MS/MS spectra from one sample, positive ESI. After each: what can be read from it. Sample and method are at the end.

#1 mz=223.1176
strong (>30%): 200.9724 155.9747 89.0597 [C4H9O2+] 73.0287 [C3H5O2+]
medium (5-30%): 195.1230 [C8H19O5+ (CO lost)] 177.9565 174.9929 159.9691 156.9826 141.9586 137.9641 133.0860 [C6H13O3+ (C3H6O3 lost)] 132.9588 131.9743 113.9637
weak (<5%): 182.9620 159.9458 153.9591 151.0967 149.0236 114.9483 107.0702 102.9486 82.9451
Annotation?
[M+H]+ of C9H18O6; best candidate, uncertain: 2-[2-[2-(2-hydroxyethoxy)ethoxy]ethoxy]ethyl formate, O=COCCOCCOCCOCCO. Likely class: Carboxylic acids and derivatives. Estimated probability 0.51. Elutes at 5.5 min.
Candidates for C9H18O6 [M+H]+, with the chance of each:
- 2-[2-[2-(2-hydroxyethoxy)ethoxy]ethoxy]ethyl formate, O=COCCOCCOCCOCCO, p=0.51
- none of these, p=0.49

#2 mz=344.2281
strong (>30%): 133.0859 [C6H13O3+] 89.0597 [C4H9O2+]
medium (5-30%): 327.2011 [C14H31O8+ (NH3 lost)] 177.1125 [C8H17O4+] 164.0791 163.0754 [C10H11O2+] 106.0368 105.0335 [C7H5O+] 87.0439 [C4H7O2+]
weak (<5%): 283.1751 239.1487 80.9481
What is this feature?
[M+NH4]+ of C14H30O8; best candidate, uncertain: heptaethylene glycol, OCCOCCOCCOCCOCCOCCOCCO. Likely class: Organooxygen compounds. Estimated probability 0.61. Elutes at 5.6 min.
Candidates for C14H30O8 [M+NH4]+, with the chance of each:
- heptaethylene glycol, OCCOCCOCCOCCOCCOCCOCCO, p=0.61
- none of these, p=0.39

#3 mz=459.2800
strong (>30%): 133.0860 [C6H13O3+] 89.0597 [C4H9O2+]
medium (5-30%): 177.1120 [C8H17O4+] 95.0855 [C7H11+] 87.0441 [C4H7O2+] 73.0287 [C3H5O2+]
weak (<5%): 415.2553 109.1014 107.0854 81.0701
What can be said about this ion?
[M+H]+ of C20H42O11; best candidate, uncertain: decaethylene glycol, OCCOCCOCCOCCOCCOCCOCCOCCOCCOCCO. Estimated probability 0.66. Elutes at 5.6 min.
Candidates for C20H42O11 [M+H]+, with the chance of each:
- decaethylene glycol, OCCOCCOCCOCCOCCOCCOCCOCCOCCOCCO, p=0.66
- none of these, p=0.34

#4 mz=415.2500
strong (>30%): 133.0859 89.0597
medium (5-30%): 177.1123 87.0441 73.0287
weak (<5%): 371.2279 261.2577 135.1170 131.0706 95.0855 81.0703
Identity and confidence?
Ranked ion formulas (unconfirmed): C22H39O5S+ (score 0.76, explains 96%). If right, neutral C22H38O5S, [M+H]+. Assuming C22H39O5S+: assigned ions: 135.1170 C10H15+, 87.0441 C4H7O2+, 81.0703 C6H9+, 73.0287 C3H5O2+. Elutes at 5.6 min.

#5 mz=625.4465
strong (>30%): 299.1999 [C20H27O2+] 229.1587 [C16H21O+] 137.1325 [C10H17+] 123.1169 [C9H15+] 121.1012 [C9H13+] 109.1012 [C8H13+] 107.0855 [C8H11+] 97.1012 [C7H13+] 95.0856 [C7H11+] 93.0700 [C7H9+] 83.0857 [C6H11+] 81.0700 [C6H9+] 69.0702 [C5H9+] 57.0704 [C4H9+] 55.0547 [C4H7+]
medium (5-30%): 253.1947 [C19H25+] 215.1432 [C15H19O+] 201.1276 [C14H17O+] 185.1321 [C14H17+] 173.1325 [C13H17+] 159.1171 [C12H15+] 157.1012 [C12H13+] 145.1013 [C11H13+] 135.1168 [C10H15+] 135.0804 [C9H11O+] 133.1013 [C10H13+] 119.0857 [C9H11+] 105.0699 [C8H9+]
Identity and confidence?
Ion formula probably C39H61O6+. Estimated probability 0.77. Elutes at 5.6 min.

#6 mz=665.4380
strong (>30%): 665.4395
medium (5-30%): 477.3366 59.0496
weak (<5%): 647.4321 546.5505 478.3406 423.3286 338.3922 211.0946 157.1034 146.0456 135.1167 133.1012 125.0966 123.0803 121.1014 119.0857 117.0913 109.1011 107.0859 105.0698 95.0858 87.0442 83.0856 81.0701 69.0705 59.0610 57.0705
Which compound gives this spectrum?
Ranked ion formulas (unconfirmed): C39H62NaO7+ (score 0.22, explains 83%). By mass alone: 135.1167 C10H15+, 133.1012 C10H13+, 125.0966 C8H13O+, 123.0803 C8H11O+, 121.1014 C9H13+, 119.0857 C9H11+, 117.0913 C6H13O2+, 109.1011 C8H13+, 107.0859 C8H11+, 105.0698 C8H9+, 95.0858 C7H11+, 87.0442 C4H7O2+, 83.0856 C6H11+, 81.0701 C6H9+, 69.0705 C5H9+, 59.0496 C3H7O+, 57.0705 C4H9+. Elutes at 5.6 min.

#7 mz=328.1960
strong (>30%): 283.1748 [C12H27O7+ (CH3NO lost)] 133.0860 [C6H13O3+ (piece *CCOCCOCCO)] 89.0598 [C4H9O2+ (piece *CCOCCO)] 73.0287 [C3H5O2+]
medium (5-30%): 177.1123 [C8H17O4+ (piece *CCOCCOCCOCCO)]
weak (<5%): 311.1697 [C13H27O8+ (NH3 lost)] 284.1780 205.1072 195.1227 134.0899 90.0631 87.0442
Identity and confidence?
[M+NH4]+ of C13H26O8, probably O=COCCOCCOCCOCCOCCOCCO. Likely class: Carboxylic acids and derivatives. Estimated probability 0.75. Elutes at 5.6 min.
Candidates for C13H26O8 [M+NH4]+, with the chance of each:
- O=COCCOCCOCCOCCOCCOCCO, p=0.75
- none of these, p=0.25

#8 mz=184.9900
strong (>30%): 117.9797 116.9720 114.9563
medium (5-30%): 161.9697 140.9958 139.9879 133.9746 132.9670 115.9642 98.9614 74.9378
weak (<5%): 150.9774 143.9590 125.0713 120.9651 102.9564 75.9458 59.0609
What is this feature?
Likely inorganic or metal-containing ion. Estimated probability 0.80. Elutes at 5.6 min.

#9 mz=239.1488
strong (>30%): 133.0859 [C6H13O3+ (piece *CCOCCOCCO)] 89.0597 [C4H9O2+ (piece *CCOCCO)]
medium (5-30%): 239.1476 [C10H23O6+ precursor] 195.1228 [C8H19O5+ (C2H4O lost)] 163.0752 105.0334 [C7H5O+] 87.0441 [C4H7O2+] 73.0287 [C3H5O2+]
weak (<5%): 223.1181 177.1122 [C8H17O4+ (piece *CCOCCOCCOCCO)] 151.0964 107.0704 [C4H11O3+ (piece *OCCOCCO)] 71.0858 59.0496 57.0704
Annotation?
[M+H]+ of C10H22O6, probably pentaethylene glycol, OCCOCCOCCOCCOCCO. Likely class: Organooxygen compounds. Estimated probability 0.88. Elutes at 5.6 min.
Candidates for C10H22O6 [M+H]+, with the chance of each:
- pentaethylene glycol, OCCOCCOCCOCCOCCO, p=0.88
- none of these, p=0.12

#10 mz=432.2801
strong (>30%): 133.0859 [C6H13O3+ (piece *CCOCCOCCO)] 89.0597 [C4H9O2+ (piece *CCOCCO)]
medium (5-30%): 415.2539 [C18H39O10+ (NH3 lost)] 177.1122 [C8H17O4+ (piece *CCOCCOCCOCCO)] 87.0440 [C4H7O2+]
weak (<5%): 371.2269 221.1377
What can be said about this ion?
[M+NH4]+ of C18H38O10, probably Nonaethylene glycol, OCCOCCOCCOCCOCCOCCOCCOCCOCCO. Likely class: Organooxygen compounds. Estimated probability 0.88. Elutes at 5.7 min.
Candidates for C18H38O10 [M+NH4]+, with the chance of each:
- Nonaethylene glycol, OCCOCCOCCOCCOCCOCCOCCOCCOCCO, p=0.88
- none of these, p=0.12

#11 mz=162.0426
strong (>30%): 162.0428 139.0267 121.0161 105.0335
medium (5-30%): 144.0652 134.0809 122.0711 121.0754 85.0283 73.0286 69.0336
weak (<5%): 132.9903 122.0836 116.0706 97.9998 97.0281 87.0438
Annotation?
Probably not a sample metabolite as such: calcium adduct ion, CaC2H10N4O2+. Estimated probability 0.67. Elutes at 5.7 min.

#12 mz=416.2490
strong (>30%): 133.0860 [C6H13O3+] 89.0598 [C4H9O2+] 73.0287 [C3H5O2+]
medium (5-30%): 371.2285 [C16H35O9+ (CH3NO lost)] 205.1074 [C9H17O5+] 177.1124 [C8H17O4+] 87.0441 [C4H7O2+] 80.9480
weak (<5%): 399.2253 134.0893 90.0630
Annotation?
Ion C17H38NO10+, likely [M+NH4]+ of C17H34O10; structure open. Likely class: Carboxylic acids and derivatives. Estimated probability 0.90. Elutes at 5.8 min.
Candidates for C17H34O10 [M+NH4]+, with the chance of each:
- O=COCCOCCOCCOCCOCCOCCOCCOCCO (in silico), p=0.21
- none of these, p=0.79

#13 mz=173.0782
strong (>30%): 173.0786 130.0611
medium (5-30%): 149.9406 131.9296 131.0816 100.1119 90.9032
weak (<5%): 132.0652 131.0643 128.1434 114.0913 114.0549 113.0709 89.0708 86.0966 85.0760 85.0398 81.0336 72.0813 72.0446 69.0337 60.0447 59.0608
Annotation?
By mass alone: 131.0816 C5H11N2O2+, 114.0549 C5H8NO2+. Elutes at 5.8 min.

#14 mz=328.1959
strong (>30%): 283.1747 [C12H27O7+ (CH3NO lost)] 133.0859 [C6H13O3+ (piece *CCOCCOCCO)] 89.0597 [C4H9O2+ (piece *CCOCCO)] 73.0287 [C3H5O2+]
medium (5-30%): 311.1682 177.1122 [C8H17O4+ (piece *CCOCCOCCOCCO)]
weak (<5%): 284.1781 263.8904 239.1488 205.1078 134.0892 90.0631 87.0442
Identity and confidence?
[M+NH4]+ of C13H26O8, probably O=COCCOCCOCCOCCOCCOCCO. Likely class: Carboxylic acids and derivatives. Estimated probability 0.75. Elutes at 5.8 min.
Candidates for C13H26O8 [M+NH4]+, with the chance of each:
- O=COCCOCCOCCOCCOCCOCCO, p=0.75
- none of these, p=0.25

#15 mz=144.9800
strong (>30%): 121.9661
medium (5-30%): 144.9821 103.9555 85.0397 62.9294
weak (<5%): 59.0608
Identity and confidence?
Likely inorganic or metal-containing ion. A better scan would help confirm this. Estimated probability 0.78. Elutes at 5.8 min.

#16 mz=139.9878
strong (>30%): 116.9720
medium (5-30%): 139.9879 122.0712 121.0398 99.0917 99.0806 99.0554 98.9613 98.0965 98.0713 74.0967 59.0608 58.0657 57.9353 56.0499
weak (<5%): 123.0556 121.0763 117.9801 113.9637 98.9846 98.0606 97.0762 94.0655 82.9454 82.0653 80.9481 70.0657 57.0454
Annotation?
Probably not a sample metabolite as such: nickel adduct ion, NiC4H6N2+. Estimated probability 0.60. Elutes at 5.8 min.

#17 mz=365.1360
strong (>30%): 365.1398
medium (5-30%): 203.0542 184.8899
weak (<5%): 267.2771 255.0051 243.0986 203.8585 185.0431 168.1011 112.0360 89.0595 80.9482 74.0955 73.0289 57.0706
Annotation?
By mass alone: 89.0595 C4H9O2+, 73.0289 C3H5O2+. Elutes at 5.8 min.

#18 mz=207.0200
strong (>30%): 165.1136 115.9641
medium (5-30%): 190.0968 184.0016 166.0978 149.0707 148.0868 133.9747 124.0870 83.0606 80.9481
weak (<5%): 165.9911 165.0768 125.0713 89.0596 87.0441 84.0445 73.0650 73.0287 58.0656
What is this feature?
Not annotated. Elutes at 5.9 min.

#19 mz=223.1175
strong (>30%): 89.0598 [C4H9O2+] 73.0287 [C3H5O2+]
medium (5-30%): 200.9724 195.1227 [C8H19O5+ (CO lost)] 177.9563 174.9933 164.0817 159.9692 156.9826 155.9747 141.9584 133.0860 [C6H13O3+ (C3H6O3 lost)] 113.9636 82.9453
weak (<5%): 182.9625 151.0969 137.9645 132.9590 131.9741 107.0704
What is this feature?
[M+H]+ of C9H18O6; best candidate, uncertain: 2-[2-[2-(2-hydroxyethoxy)ethoxy]ethoxy]ethyl formate, O=COCCOCCOCCOCCO. Estimated probability 0.51. Elutes at 5.9 min.
Candidates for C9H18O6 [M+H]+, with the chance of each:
- 2-[2-[2-(2-hydroxyethoxy)ethoxy]ethoxy]ethyl formate, O=COCCOCCOCCOCCO, p=0.51
- none of these, p=0.49

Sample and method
Source given for the study: environmental samples
MS platform: Q Exactive
Preparation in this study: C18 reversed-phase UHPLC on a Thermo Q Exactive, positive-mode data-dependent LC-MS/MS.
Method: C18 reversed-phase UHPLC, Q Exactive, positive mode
Project: EMP 500 Metabolomics
Repository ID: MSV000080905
